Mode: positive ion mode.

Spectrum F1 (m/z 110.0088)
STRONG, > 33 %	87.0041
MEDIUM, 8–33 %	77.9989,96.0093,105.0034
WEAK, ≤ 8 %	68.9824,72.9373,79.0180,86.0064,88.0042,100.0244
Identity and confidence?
Probably not a sample metabolite as such: magnesium adduct ion, MgC3H4NO2+. RT = 0.5 min

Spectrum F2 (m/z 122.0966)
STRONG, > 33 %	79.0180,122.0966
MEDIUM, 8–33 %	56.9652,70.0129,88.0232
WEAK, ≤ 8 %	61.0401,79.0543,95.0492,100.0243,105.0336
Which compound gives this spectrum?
Composition C8H12N+; not identified further. A better scan would help confirm this. Much of the strong signal is not assigned to this ion. RT = 0.4 min

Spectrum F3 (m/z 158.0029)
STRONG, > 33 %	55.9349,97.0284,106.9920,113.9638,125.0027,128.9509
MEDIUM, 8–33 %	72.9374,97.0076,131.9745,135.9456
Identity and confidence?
Reads as inorganic or metal-containing ion. RT = 0.6 min

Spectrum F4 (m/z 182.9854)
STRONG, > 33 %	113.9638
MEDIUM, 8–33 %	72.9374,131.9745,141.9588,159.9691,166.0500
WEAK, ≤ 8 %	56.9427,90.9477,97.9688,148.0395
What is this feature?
Reads as inorganic or metal-containing ion. RT = 0.4 min

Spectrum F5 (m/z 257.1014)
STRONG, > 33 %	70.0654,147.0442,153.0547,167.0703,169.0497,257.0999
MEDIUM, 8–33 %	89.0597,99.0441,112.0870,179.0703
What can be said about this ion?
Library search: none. Formula: undetermined. Small ions: 169.0497 C8H9O4+, 167.0703 C9H11O3+, 153.0547 C8H9O3+, 112.0870 C5H10N3+, 99.0441 C5H7O2+, 89.0597 C4H9O2+, 70.0654 C4H8N+. RT = 0.5 min

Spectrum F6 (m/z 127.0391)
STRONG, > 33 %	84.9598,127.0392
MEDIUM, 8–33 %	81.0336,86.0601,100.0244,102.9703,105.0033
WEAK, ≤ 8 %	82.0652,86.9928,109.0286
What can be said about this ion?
Tentative composition C6H7O3+. RT = 0.4 min

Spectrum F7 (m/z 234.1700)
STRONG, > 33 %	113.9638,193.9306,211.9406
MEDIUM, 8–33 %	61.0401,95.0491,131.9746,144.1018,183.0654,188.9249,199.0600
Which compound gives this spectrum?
Reads as inorganic or metal-containing ion. RT = 0.5 min

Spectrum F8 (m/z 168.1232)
STRONG, > 33 %	89.0597 [C4H9O2+],151.0965 [C6H15O4+]
MEDIUM, 8–33 %	84.9598,109.0649,128.0193,130.9821,133.0861 [C6H13O3+],144.9977
WEAK, ≤ 8 %	123.0805,146.0300
Which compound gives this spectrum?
Tentatively Triethylene glycol, OCCOCCOCCO (C6H14O4, [M+NH4]+). RT = 0.4 min.
Ranked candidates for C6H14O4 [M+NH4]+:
- Triethylene glycol, OCCOCCOCCO, p=0.70
- none of these, p=0.30

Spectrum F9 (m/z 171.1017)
STRONG, > 33 %	95.0491 [C6H7O+],100.1121,125.0599 [C7H9O2+],130.9666,143.1069 [C8H15O2+],148.9771
MEDIUM, 8–33 %	81.0700 [C6H9+],125.0963 [C8H13O+],128.9509,153.0911 [C9H13O2+]
Annotation?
Ion C9H15O3+, likely [M+H]+ of C9H14O3; structure open. RT = 0.5 min

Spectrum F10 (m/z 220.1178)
STRONG, > 33 %	90.0549 [C3H8NO2+],220.1179 [C9H18NO5+ (precursor)]
MEDIUM, 8–33 %	60.0448 [C2H6NO+],86.0964 [C5H12N+],90.9766,95.0604,116.0344 [C4H6NO3+ (piece *C(=O)NCCC(=O)O)],184.0974 [C9H14NO3+],185.0811 [C9H13O4+],202.1078 [C9H16NO4+]
Best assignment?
[M+H]+ of C9H17NO5, probably pantothenic acid, CC(C)(CO)C(O)C(=O)NCCC(=O)O. RT = 0.6 min.
Ranked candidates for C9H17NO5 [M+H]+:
- pantothenic acid, CC(C)(CO)C(O)C(=O)NCCC(=O)O, p=0.82
- none of these, p=0.18

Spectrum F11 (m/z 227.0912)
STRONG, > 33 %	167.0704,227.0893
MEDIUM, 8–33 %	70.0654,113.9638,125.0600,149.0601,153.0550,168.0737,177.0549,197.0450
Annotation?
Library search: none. Formula: undetermined. Mass differences fit C2H4O2 to 167.0704. Small ions: 167.0704 C9H11O3+, 153.0550 C8H9O3+, 125.0600 C7H9O2+, 70.0654 C4H8N+. RT = 0.5 min

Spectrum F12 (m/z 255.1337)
STRONG, > 33 %	126.0552 [C6H8NO2+],255.1338 [C12H19N2O4+ (precursor)]
MEDIUM, 8–33 %	85.0285 [C4H5O2+],113.9638,123.0555 [C6H7N2O+],131.9744,237.1232 [C12H17N2O3+]
WEAK, ≤ 8 %	70.0654 [C4H8N+],131.0340 [C5H7O4+],141.0661 [C6H9N2O2+]
What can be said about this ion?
Ion C12H19N2O4+, likely [M+H]+ of C12H18N2O4; structure open. RT = 0.4 min

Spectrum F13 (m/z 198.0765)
STRONG, > 33 %	198.0765 [C9H12NO4+ (precursor)]
MEDIUM, 8–33 %	126.0552 [C6H8NO2+]
WEAK, ≤ 8 %	74.0967,85.0285 [C4H5O2+],127.0393 [C6H7O3+],128.9510,145.0497 [C6H9O4+],152.0706 [C8H10NO2+],174.9915,181.0498 [C9H9O4+]
What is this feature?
Ion C9H12NO4+, likely [M+H]+ of C9H11NO4; structure open. A better scan would help confirm this. RT = 0.4 min

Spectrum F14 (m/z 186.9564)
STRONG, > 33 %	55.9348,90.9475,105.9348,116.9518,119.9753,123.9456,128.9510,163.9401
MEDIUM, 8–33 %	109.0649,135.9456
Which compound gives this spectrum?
Reads as inorganic or metal-containing ion. RT = 0.6 min

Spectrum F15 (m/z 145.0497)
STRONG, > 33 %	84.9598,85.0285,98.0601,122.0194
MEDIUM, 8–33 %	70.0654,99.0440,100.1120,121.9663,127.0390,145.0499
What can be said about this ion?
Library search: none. Formula: undetermined. Mass differences fit H2O to 127.0390, CH2O2 to 99.0440, C2H4O2 to 85.0285. Small ions: 127.0390 C6H7O3+, 99.0440 C5H7O2+, 85.0285 C4H5O2+. RT = 0.5 min

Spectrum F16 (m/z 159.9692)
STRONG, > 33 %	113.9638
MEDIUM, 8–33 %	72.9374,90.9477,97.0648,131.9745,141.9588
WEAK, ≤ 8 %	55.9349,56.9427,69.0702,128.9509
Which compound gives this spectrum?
Reads as inorganic or metal-containing ion. RT = 0.5 min

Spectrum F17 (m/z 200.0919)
STRONG, > 33 %	84.0444 [C4H6NO+],128.9509,130.0501 [C5H8NO3+],131.9745
MEDIUM, 8–33 %	88.0393 [C3H6NO2+],135.9456,146.9616,158.9613,159.9691,200.0914 [C9H14NO4+ (precursor)]
Best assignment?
Ion C9H14NO4+, likely [M+H]+ of C9H13NO4; structure open. RT = 0.6 min.
Ranked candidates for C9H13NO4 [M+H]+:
- 5-oxo-1-(3-oxobutyl)pyrrolidine-2-carboxylic acid, CC(=O)CCN1C(=O)CCC1C(=O)O, p=0.08
- 1-butanoyl-5-oxopyrrolidine-2-carboxylic acid, CCCC(=O)N1C(=O)CCC1C(=O)O, p=0.04
- none of these, p=0.88

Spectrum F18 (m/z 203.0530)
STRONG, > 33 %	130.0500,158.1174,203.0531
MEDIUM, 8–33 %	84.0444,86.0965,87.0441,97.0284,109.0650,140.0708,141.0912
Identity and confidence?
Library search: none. Formula: undetermined. Small ions: 130.0500 C5H8NO3+, 97.0284 C5H5O2+, 87.0441 C4H7O2+, 84.0444 C4H6NO+. RT = 0.4 min

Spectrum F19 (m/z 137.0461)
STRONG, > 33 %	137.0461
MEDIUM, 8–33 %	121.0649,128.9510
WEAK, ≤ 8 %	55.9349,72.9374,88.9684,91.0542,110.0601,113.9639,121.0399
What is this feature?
Tentative composition C5H5N4O+. A better scan would help confirm this. RT = 0.4 min

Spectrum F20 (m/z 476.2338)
STRONG, > 33 %	113.0597 [C6H9O2+],143.0705 [C7H11O3+]
MEDIUM, 8–33 %	85.0285 [C4H5O2+],87.0441 [C4H7O2+],97.0284 [C5H5O2+],101.0598 [C5H9O2+],155.0705 [C8H11O3+],161.0810 [C7H13O4+],167.0705 [C9H11O3+],185.0811 [C9H13O4+]
Identity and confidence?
Ion C18H38NO13+, likely [M+NH4]+ of C18H34O13; structure open. RT = 0.5 min

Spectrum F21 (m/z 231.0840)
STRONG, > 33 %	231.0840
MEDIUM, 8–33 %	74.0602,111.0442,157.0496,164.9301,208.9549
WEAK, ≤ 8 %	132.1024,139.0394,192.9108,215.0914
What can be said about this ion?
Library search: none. Formula: undetermined. Small ions: 157.0496 C7H9O4+, 74.0602 C3H8NO+. RT = 0.6 min

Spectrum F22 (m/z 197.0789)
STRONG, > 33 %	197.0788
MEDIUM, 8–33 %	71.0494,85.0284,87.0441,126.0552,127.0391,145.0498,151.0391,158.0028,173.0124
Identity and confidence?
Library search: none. Formula: undetermined. Small ions: 145.0498 C6H9O4+, 127.0391 C6H7O3+, 126.0552 C6H8NO2+, 87.0441 C4H7O2+, 85.0284 C4H5O2+, 71.0494 C4H7O+. RT = 0.5 min

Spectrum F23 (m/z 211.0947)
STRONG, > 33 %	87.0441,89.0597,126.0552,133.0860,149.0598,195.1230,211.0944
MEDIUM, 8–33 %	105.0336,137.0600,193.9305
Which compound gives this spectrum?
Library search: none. Formula: undetermined. Small ions: 137.0600 C8H9O2+, 133.0860 C6H13O3+, 89.0597 C4H9O2+, 87.0441 C4H7O2+. RT = 0.5 min

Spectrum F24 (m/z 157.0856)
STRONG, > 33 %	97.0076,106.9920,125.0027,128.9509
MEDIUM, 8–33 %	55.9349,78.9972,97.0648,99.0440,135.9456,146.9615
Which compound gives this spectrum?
Tentative composition C8H13O3+. Much of the strong signal is not assigned to this ion. RT = 0.6 min

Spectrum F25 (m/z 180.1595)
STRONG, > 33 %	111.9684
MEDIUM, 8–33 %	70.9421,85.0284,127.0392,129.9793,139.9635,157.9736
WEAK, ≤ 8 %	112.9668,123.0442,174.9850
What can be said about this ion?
Reads as inorganic or metal-containing ion. A better scan would help confirm this. RT = 0.6 min

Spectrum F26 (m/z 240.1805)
STRONG, > 33 %	89.0597 [C4H9O2+],133.0862,195.1231 [C8H19O5+]
MEDIUM, 8–33 %	196.1262
WEAK, ≤ 8 %	70.0654,107.0704 [C4H11O3+ (piece *OCCOCCO)],134.0895,151.0965 [C6H15O4+ (piece *OCCOCCOCCO)],177.1128 [C8H17O4+],193.9304
What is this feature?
[M+NH4]+ of C10H22O5, probably 3,6,9,12-Tetraoxatetradecan-1-ol, CCOCCOCCOCCOCCO. Class: Organooxygen compounds. RT = 0.6 min.
Ranked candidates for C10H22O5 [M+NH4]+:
- 3,6,9,12-Tetraoxatetradecan-1-ol, CCOCCOCCOCCOCCO, p=0.73
- none of these, p=0.27

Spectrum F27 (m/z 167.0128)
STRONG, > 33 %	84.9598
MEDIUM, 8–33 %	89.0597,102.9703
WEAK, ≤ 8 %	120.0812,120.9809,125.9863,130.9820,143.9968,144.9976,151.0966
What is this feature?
Reads as inorganic or metal-containing ion. RT = 0.4 min

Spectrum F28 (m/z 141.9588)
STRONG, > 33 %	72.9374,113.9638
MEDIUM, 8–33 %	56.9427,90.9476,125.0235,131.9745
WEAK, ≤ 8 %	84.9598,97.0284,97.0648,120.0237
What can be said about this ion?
Reads as inorganic or metal-containing ion. RT = 0.4 min

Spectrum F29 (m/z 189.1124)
STRONG, > 33 %	95.0491 [C6H7O+],109.0649 [C7H9O+],144.1021,153.0911 [C9H13O2+]
MEDIUM, 8–33 %	69.0338 [C4H5O+],93.0699 [C7H9+],111.0806 [C7H11O+],113.0598 [C6H9O2+],135.0807 [C9H11O+],142.1228
What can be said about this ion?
Ion C9H17O4+, likely [M+H]+ of C9H16O4; structure open. RT = 0.4 min

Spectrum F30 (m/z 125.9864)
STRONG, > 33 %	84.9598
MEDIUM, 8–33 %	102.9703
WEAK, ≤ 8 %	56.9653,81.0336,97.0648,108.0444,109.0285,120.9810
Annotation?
Probably not a sample metabolite as such: calcium adduct ion, CaC3H4NO2+. RT = 0.4 min

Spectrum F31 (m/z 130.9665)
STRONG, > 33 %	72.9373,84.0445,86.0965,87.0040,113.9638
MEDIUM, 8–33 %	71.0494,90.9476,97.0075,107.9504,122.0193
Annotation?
Probably not a sample metabolite as such: iron adduct ion, FeC2H5NO2+. A better scan would help confirm this. RT = 0.5 min

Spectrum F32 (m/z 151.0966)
STRONG, > 33 %	89.0597 [C4H9O2+ (piece *CCOCCO)],128.0194
MEDIUM, 8–33 %	100.0244,105.0034,110.0088
WEAK, ≤ 8 %	82.0139,86.9927,90.0631,124.0760,129.0198
Which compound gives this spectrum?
[M+H]+ of C6H14O4, probably Triethylene glycol, OCCOCCOCCO. RT = 0.4 min.
Ranked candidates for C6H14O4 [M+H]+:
- Triethylene glycol, OCCOCCOCCO, p=0.78
- none of these, p=0.22

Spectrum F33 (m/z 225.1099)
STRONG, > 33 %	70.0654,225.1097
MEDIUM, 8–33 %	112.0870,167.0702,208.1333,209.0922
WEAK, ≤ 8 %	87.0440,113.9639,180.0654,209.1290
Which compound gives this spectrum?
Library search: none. Formula: undetermined. Small ions: 112.0870 C5H10N3+, 87.0440 C4H7O2+, 70.0654 C4H8N+. RT = 0.5 min

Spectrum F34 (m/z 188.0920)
STRONG, > 33 %	86.0965 [C5H12N+],99.0441 [C5H7O2+]
MEDIUM, 8–33 %	81.0700 [C6H9+],87.0441 [C4H7O2+],90.0549 [C3H8NO2+],97.0650 [C6H9O+],115.0391 [C5H7O3+],125.0599 [C7H9O2+],132.1021 [C6H14NO2+],143.1181
Annotation?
Ion C8H14NO4+, likely [M+H]+ of C8H13NO4; structure open. RT = 0.5 min.
Ranked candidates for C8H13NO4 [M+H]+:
- 2-(4-oxopentanoylamino)propanoic acid, CC(=O)CCC(=O)NC(C)C(=O)O, p=0.49
- none of these, p=0.51

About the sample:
Source: Homo sapiens
Mass spectrometer: Q Exactive
Sample: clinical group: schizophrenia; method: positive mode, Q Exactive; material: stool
Study: Schizophrenia and aging study
